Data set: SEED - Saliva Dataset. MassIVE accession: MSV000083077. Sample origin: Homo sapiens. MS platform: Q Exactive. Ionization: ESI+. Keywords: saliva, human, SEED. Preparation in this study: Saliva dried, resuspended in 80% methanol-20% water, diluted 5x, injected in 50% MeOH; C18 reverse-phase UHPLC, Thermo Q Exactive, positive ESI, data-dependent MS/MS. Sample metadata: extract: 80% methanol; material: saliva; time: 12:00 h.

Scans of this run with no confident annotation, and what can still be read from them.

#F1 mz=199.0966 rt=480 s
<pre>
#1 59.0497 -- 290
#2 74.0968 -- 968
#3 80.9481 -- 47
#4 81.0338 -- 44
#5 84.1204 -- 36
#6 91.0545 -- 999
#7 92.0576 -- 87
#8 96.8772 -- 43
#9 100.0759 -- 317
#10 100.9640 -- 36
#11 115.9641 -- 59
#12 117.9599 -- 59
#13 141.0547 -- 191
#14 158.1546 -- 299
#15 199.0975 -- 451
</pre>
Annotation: Ion C10H15O4+, likely [M+H]+ of C10H14O4; structure open.

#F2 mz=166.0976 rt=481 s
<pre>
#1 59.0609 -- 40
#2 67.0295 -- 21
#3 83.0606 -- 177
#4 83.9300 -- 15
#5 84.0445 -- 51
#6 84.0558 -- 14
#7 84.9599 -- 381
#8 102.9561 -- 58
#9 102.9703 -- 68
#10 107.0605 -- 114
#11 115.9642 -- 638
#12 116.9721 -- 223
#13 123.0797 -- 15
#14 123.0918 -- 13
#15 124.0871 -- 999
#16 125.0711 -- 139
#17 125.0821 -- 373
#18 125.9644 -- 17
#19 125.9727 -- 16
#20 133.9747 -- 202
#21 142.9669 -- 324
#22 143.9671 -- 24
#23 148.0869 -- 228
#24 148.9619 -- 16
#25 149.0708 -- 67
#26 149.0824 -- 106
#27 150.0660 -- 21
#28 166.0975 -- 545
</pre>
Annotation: Ion formula probably C8H12N3O+.

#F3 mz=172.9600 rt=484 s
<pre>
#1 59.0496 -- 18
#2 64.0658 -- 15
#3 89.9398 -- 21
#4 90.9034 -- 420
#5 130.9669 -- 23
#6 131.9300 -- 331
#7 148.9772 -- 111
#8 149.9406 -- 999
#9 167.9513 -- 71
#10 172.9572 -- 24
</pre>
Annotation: Reads as inorganic or metal-containing ion. (p = 0.80)

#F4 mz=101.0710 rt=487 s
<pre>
#1 56.0501 -- 26
#2 56.9653 -- 145
#3 58.0658 -- 13
#4 59.0609 -- 999 C2H7N2+ (C2H2O lost)
#5 59.9308 -- 28
#6 60.0449 -- 128 C2H6NO+ (C2H3N lost)
#7 79.0182 -- 51
#8 88.0234 -- 34
#9 89.0022 -- 14
#10 98.0073 -- 15
#11 101.0712 -- 58 C4H9N2O+ (precursor)
</pre>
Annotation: Ion C4H9N2O+, likely [M+H]+ of C4H8N2O; structure open. (p = 0.79).
Chance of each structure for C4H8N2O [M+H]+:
- N-(1-aminoethenyl)acetamide, C=C(N)NC(C)=O: 0.19
- N-(methyliminomethyl)acetamide, CN=CNC(C)=O: 0.07
- something else: 0.74

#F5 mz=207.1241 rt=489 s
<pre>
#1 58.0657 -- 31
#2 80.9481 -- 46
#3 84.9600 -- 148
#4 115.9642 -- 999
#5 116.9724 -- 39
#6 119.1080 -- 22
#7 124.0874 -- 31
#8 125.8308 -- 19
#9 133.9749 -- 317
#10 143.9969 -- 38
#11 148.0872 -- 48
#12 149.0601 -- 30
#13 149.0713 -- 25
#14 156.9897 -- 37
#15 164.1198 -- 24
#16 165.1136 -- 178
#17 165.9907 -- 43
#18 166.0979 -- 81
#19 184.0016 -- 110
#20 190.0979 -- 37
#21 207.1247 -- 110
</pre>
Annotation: Composition C10H15N4O+; not identified further. A better scan would help confirm this. Much of the strong signal is not assigned to this ion.

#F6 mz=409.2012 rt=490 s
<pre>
#1 57.0704 -- 999 C4H9+
#2 100.0759 -- 142 C5H10NO+
#3 156.1387 -- 632 C9H18NO+
#4 158.8224 -- 32
#5 375.2467 -- 35
</pre>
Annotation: [M+H]+ of C18H36N2O2S3; best candidate, uncertain: S-(dibutylcarbamoyldisulfanyl) N,N-dibutylcarbamothioate, CCCCN(CCCC)C(=O)SSSC(=O)N(CCCC)CCCC. (p = 0.66).
Chance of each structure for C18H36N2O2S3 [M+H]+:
- S-(dibutylcarbamoyldisulfanyl) N,N-dibutylcarbamothioate, CCCCN(CCCC)C(=O)SSSC(=O)N(CCCC)CCCC: 0.66
- something else: 0.34

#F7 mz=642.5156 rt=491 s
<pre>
#1 57.0705 -- 151 C4H9+
#2 57.9576 -- 50
#3 58.9925 -- 51
#4 71.0859 -- 306 C5H11+
#5 85.1014 -- 115 C6H13+
#6 89.0599 -- 999 C4H9O2+
#7 113.8676 -- 64
#8 130.8350 -- 68
#9 133.0861 -- 564 C6H13O3+
#10 146.8409 -- 65
#11 177.1125 -- 119 C8H17O4+
#12 617.4166 -- 65
</pre>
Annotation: [M+NH4]+ of C33H68O10; a weak lead is CCCCCCCCCCCCCCCOCCOCCOCCOCCOCCOCCOCCOCCOCCO or something close to it. Class: Organooxygen compounds. (p = 0.58).
Chance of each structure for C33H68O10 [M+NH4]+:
- CCCCCCCCCCCCCCCOCCOCCOCCOCCOCCOCCOCCOCCOCCO: 0.58
- something else: 0.42

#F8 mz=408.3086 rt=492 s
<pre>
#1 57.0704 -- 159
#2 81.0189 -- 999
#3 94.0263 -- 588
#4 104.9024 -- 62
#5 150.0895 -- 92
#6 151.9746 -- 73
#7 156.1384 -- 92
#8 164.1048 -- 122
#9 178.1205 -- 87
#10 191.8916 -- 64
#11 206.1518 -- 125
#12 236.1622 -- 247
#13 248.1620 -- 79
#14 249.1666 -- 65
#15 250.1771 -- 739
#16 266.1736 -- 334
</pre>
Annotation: Fragments with one fitting formula: 156.1384 C9H18NO+, 57.0704 C4H9+. Tentative formulas, best first: C22H43NNaO4+ 0.08. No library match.

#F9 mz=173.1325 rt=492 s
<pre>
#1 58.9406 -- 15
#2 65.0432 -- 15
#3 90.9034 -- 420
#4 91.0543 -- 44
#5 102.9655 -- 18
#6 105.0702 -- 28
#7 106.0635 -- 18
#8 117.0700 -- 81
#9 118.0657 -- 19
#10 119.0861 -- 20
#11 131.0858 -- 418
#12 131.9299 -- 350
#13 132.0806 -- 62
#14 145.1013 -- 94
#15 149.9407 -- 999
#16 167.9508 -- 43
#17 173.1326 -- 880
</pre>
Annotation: Composition C13H17+; not identified further.

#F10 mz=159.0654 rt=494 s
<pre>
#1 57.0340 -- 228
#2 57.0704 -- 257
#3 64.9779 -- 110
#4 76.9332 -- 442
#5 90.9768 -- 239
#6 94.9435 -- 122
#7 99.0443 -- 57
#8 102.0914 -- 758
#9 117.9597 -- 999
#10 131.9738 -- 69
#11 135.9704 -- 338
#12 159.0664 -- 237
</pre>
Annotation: Reads as inorganic or metal-containing ion. A better scan would help confirm this. (p = 0.78)

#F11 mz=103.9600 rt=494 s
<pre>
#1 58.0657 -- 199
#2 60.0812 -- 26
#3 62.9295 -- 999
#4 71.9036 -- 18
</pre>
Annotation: Reads as inorganic or metal-containing ion. A better scan would help confirm this. (p = 0.78)

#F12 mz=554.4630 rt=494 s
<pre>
#1 57.0704 -- 205 C4H9+
#2 62.0397 -- 40
#3 71.0860 -- 370 C5H11+
#4 85.1014 -- 97 C6H13+
#5 89.0599 -- 999
#6 126.9382 -- 50
#7 133.0863 -- 488
#8 177.1122 -- 69
#9 285.0094 -- 54
#10 288.9327 -- 54
#11 299.0623 -- 60
#12 407.2946 -- 55
#13 474.1014 -- 51
</pre>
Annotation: [M+NH4]+ of C29H60O8; a weak lead is CCCCCCCCCCCCCCCOCCOCCOCCOCCOCCOCCOCCO or something close to it. Class: Organooxygen compounds. (p = 0.62).
Chance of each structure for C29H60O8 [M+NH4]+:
- CCCCCCCCCCCCCCCOCCOCCOCCOCCOCCOCCOCCO: 0.62
- something else: 0.38

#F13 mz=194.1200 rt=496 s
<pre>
#1 58.0657 -- 187 C3H8N+
#2 59.0734 -- 10
#3 84.1100 -- 7
#4 89.0596 -- 10
#5 107.0495 -- 26 C7H7O+ (C4H9NO lost)
#6 111.0915 -- 8
#7 111.9685 -- 28
#8 112.9669 -- 10
#9 129.9797 -- 9
#10 130.9665 -- 15
#11 134.0710 -- 10
#12 135.0443 -- 607 C8H7O2+ (C3H9N lost)
#13 135.0914 -- 12
#14 136.0476 -- 31
#15 136.0878 -- 10
#16 136.1686 -- 7
#17 148.9770 -- 42
#18 152.0816 -- 14
#19 175.1483 -- 12
#20 176.0822 -- 10
#21 194.1176 -- 999 C11H16NO2+ (precursor)
</pre>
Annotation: Ion C11H16NO2+, likely [M+H]+ of C11H15NO2; structure open. (p = 0.87).
Chance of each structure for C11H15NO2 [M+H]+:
- Butyl 4-aminobenzoate, CCCCOC(=O)c1ccc(N)cc1: 0.35
- pentyl pyridine-4-carboxylate, CCCCCOC(=O)c1ccncc1: 0.04
- something else: 0.61

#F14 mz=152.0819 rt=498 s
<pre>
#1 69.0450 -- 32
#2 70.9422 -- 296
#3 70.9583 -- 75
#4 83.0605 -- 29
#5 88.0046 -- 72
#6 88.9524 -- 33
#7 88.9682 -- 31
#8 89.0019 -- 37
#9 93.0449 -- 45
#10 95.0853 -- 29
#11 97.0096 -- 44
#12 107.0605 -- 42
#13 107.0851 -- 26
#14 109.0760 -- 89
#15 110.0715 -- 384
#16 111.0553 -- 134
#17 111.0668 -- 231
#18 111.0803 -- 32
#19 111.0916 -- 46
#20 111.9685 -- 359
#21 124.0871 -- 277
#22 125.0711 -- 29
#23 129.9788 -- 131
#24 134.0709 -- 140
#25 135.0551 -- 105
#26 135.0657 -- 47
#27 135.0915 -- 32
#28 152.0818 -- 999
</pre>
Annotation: Ion formula probably C7H10N3O+.

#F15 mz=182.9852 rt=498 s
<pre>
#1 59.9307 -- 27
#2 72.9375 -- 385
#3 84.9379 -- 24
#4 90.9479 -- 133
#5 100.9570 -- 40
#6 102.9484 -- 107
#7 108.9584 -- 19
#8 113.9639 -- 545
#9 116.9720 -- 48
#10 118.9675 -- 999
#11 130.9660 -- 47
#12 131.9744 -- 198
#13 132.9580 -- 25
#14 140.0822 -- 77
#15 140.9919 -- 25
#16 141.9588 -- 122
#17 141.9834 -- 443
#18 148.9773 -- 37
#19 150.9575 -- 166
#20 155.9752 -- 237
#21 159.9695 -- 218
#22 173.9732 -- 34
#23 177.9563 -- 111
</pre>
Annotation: Reads as inorganic or metal-containing ion. (p = 0.80)

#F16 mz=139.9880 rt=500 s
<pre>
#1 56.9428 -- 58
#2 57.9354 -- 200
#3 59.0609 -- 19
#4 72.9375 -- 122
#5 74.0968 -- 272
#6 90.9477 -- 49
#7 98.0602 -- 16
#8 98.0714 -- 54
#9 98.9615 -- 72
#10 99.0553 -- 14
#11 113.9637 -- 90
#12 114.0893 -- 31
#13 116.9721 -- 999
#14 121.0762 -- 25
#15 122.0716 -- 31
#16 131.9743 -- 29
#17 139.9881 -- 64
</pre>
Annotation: Reads as inorganic or metal-containing ion. A better scan would help confirm this. (p = 0.78)

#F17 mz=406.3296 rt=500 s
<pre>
#1 77.9399 -- 57
#2 85.1010 -- 63 C6H13+
#3 89.0598 -- 406
#4 90.8590 -- 59
#5 133.0862 -- 232
#6 360.3246 -- 694 C22H43NNaO+ (CH2O2 lost)
#7 361.3281 -- 104
#8 406.3299 -- 999 C23H45NNaO3+ (precursor)
</pre>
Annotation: Composition C23H45NNaO3+; not identified further. A better scan would help confirm this. (p = 0.90).
Chance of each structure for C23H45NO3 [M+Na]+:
- Serinolamide A, CCCCCCCCCCCCCC=CCCC(=O)N(C)C(CO)COC: 0.23
- something else: 0.77

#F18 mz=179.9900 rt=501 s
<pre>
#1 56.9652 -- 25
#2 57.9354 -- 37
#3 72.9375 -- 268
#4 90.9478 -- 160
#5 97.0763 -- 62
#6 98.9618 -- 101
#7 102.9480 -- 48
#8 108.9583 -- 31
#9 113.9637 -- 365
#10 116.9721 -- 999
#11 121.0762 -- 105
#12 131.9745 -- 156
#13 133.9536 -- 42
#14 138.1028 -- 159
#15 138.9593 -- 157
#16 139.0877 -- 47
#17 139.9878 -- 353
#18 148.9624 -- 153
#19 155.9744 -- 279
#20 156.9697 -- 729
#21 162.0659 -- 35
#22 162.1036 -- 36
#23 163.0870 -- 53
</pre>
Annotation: Reads as inorganic or metal-containing ion. (p = 0.80)

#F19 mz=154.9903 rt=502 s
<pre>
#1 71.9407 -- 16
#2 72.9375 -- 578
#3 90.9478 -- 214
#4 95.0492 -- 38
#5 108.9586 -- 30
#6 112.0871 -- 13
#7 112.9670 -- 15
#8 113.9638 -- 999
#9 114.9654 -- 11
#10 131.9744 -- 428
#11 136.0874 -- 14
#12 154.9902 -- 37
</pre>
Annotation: Reads as inorganic or metal-containing ion. (p = 0.80)
